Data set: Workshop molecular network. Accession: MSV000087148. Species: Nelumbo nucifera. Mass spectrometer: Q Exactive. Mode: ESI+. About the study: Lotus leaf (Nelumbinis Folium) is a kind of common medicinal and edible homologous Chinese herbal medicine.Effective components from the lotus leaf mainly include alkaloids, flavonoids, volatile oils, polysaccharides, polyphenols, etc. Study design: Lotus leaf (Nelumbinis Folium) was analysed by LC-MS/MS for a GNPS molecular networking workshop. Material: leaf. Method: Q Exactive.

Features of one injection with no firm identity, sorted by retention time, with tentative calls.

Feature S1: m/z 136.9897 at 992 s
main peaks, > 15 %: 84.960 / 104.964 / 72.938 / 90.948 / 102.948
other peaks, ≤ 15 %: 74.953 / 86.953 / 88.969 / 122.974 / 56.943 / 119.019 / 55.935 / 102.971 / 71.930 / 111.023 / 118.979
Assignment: Reads as inorganic or metal-containing ion.

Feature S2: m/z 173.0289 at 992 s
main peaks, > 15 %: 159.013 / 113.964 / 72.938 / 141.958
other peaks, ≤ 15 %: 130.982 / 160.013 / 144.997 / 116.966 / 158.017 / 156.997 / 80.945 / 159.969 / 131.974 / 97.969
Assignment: Reads as inorganic or metal-containing ion.

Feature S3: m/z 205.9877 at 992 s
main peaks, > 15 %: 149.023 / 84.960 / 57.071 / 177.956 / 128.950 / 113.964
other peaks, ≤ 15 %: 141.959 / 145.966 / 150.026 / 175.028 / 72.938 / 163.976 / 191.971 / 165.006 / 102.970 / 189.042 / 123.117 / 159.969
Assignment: Neutral losses: C2H4 to 177.956, C2H4O2 to 145.966.

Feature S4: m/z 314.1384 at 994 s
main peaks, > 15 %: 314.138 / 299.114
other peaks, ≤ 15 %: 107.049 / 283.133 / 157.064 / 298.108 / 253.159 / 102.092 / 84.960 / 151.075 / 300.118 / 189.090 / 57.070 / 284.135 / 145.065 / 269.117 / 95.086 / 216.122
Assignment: Best ion formula, uncertain: C18H20NO4+.

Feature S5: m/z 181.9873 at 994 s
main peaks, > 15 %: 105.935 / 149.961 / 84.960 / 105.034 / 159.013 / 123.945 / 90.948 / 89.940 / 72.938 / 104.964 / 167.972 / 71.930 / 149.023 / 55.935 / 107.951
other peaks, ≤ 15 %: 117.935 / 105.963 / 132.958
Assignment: Reads as inorganic or metal-containing ion.

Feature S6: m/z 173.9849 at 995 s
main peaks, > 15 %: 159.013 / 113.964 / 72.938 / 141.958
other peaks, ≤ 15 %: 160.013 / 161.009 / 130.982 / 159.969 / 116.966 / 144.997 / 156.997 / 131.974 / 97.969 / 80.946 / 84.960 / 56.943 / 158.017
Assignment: Reads as inorganic or metal-containing ion.

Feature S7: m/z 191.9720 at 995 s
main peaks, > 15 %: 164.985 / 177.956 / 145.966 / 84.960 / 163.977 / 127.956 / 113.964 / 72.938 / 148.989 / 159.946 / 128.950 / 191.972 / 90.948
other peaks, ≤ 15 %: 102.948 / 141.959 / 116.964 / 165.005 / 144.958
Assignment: Reads as inorganic or metal-containing ion.

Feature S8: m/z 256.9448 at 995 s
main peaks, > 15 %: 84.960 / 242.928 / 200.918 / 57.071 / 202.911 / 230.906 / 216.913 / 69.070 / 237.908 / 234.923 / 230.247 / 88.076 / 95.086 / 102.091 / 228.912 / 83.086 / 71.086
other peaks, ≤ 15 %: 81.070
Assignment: Unassigned.

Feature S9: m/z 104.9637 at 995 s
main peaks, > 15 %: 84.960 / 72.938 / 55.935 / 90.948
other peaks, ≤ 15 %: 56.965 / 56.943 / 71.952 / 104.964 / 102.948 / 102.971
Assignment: Reads as inorganic or metal-containing ion.

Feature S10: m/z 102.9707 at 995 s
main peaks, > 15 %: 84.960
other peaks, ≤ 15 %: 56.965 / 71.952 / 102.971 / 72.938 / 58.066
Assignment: Reads as inorganic or metal-containing ion.

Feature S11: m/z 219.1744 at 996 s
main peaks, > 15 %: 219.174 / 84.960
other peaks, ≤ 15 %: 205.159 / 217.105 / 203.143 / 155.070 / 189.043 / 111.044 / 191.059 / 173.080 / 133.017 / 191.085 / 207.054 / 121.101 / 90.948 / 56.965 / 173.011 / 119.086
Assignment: By mass alone: 121.101 C9H13+, 119.086 C9H11+.

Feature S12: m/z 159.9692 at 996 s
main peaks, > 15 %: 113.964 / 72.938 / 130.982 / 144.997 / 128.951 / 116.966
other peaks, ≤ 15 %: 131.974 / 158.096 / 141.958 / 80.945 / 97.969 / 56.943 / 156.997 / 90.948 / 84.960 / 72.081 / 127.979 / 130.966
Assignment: Reads as inorganic or metal-containing ion.

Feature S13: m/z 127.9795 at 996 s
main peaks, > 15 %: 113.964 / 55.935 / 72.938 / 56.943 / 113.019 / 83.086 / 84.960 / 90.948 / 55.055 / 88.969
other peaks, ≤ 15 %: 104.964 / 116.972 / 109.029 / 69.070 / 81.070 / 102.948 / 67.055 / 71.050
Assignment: Probably not a sample metabolite as such: iron adduct ion, FeC3H6NO+.

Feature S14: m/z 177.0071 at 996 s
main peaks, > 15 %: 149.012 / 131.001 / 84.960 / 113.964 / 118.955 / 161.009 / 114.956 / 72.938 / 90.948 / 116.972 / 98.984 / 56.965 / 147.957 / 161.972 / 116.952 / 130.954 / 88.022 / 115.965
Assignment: Reads as inorganic or metal-containing ion.

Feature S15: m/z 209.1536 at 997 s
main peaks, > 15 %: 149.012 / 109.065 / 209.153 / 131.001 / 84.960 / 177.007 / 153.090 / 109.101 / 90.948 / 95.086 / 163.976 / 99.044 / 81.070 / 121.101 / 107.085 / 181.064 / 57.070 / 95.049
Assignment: C13H21O2+; most likely C13H20O2 as [M+H]+. No structure assigned.
